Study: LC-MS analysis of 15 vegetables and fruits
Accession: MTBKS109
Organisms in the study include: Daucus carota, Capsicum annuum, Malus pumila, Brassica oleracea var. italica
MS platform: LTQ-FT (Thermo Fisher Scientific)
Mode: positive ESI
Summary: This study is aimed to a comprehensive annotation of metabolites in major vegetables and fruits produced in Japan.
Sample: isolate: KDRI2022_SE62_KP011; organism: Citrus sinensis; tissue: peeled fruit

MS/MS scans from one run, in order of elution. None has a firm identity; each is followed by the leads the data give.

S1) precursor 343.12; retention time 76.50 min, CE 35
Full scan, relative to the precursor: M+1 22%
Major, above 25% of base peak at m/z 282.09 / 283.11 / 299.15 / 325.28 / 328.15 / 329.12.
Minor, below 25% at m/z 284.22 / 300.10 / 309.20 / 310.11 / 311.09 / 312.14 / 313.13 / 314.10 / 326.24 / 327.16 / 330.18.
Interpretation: Tentative composition C19H19O6+. This spectrum alone may not be enough to confirm it.

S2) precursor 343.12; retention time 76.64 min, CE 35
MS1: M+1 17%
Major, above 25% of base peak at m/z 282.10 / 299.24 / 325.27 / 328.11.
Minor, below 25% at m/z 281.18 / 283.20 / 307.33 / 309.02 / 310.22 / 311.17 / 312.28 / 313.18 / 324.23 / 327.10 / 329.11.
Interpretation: Tentative composition C19H19O6+. This spectrum alone may not be enough to confirm it.

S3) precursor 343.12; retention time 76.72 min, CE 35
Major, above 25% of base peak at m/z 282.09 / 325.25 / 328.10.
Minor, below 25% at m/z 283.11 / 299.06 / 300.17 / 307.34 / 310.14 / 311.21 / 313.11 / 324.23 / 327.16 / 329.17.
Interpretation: Tentative composition C19H19O6+. This spectrum alone may not be enough to confirm it. The spectrum may be mixed.

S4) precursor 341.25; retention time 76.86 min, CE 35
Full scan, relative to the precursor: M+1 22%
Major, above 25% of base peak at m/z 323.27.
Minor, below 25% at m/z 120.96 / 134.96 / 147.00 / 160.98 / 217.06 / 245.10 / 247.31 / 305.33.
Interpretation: Tentative composition C23H33O2+. This spectrum alone may not be enough to confirm it.

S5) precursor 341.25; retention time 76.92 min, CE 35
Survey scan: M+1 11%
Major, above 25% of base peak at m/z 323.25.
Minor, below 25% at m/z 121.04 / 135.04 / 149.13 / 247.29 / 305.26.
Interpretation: Tentative composition C23H33O2+. This spectrum alone may not be enough to confirm it.

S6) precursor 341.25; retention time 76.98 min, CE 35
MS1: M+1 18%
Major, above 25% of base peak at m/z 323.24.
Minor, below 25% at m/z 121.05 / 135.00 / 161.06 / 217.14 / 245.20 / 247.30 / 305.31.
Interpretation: Tentative composition C23H33O2+. This spectrum alone may not be enough to confirm it. (p = 0.76)

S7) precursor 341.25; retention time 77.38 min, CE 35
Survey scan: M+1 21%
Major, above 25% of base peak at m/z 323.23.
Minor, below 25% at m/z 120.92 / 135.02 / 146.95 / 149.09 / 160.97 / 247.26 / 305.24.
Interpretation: Tentative composition C23H33O2+. This spectrum alone may not be enough to confirm it.

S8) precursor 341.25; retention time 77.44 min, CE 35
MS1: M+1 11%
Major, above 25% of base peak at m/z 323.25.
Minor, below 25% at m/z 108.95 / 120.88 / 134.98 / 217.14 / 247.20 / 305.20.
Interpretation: Tentative composition C23H33O2+. This spectrum alone may not be enough to confirm it.

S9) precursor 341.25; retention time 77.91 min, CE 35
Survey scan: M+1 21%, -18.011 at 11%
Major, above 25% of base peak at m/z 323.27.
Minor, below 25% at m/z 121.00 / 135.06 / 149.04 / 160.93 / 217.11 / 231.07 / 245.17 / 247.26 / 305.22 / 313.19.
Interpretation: Tentative composition C23H33O2+. This spectrum alone may not be enough to confirm it.

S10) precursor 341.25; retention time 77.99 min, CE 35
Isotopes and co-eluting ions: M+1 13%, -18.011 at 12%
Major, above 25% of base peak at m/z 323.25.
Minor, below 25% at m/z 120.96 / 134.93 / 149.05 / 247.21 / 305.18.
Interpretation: Tentative composition C23H33O2+. This spectrum alone may not be enough to confirm it.

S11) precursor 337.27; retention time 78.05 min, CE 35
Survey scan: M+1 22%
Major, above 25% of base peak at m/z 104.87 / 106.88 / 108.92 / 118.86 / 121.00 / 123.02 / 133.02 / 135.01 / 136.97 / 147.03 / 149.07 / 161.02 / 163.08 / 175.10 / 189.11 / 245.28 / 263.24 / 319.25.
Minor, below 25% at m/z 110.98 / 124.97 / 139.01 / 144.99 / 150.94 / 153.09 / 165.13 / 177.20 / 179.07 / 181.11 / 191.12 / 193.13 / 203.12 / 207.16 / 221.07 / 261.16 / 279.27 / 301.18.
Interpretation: Tentative composition C21H37O3+. This spectrum alone may not be enough to confirm it.

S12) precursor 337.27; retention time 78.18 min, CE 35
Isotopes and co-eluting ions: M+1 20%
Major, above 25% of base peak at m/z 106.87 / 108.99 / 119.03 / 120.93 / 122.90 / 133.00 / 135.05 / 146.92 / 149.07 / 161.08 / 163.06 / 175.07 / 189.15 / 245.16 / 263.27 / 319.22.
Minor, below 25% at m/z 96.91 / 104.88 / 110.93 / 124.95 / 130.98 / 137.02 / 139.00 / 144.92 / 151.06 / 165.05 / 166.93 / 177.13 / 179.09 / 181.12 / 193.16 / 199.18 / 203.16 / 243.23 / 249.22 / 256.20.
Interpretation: Tentative composition C21H37O3+. This spectrum alone may not be enough to confirm it.

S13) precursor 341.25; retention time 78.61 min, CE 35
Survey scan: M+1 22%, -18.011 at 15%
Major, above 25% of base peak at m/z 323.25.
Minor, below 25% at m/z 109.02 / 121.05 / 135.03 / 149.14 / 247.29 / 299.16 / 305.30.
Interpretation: Tentative composition C23H33O2+. This spectrum alone may not be enough to confirm it.

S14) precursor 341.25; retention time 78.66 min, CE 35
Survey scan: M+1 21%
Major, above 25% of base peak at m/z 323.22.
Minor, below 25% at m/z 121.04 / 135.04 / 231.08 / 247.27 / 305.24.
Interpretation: Tentative composition C23H33O2+. This spectrum alone may not be enough to confirm it.

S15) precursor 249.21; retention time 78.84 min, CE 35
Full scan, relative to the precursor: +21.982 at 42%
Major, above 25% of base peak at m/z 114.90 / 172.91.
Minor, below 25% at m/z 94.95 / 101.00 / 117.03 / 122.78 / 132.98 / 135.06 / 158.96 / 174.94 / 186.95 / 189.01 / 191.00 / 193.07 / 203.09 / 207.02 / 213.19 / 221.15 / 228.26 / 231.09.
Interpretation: Tentative composition C13H29O4+. This spectrum alone may not be enough to confirm it.

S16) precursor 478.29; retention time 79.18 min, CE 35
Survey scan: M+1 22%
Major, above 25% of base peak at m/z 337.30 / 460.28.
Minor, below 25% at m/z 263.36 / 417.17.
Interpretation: Tentative composition C23H45NO7P+. This spectrum alone may not be enough to confirm it. (p = 0.77)
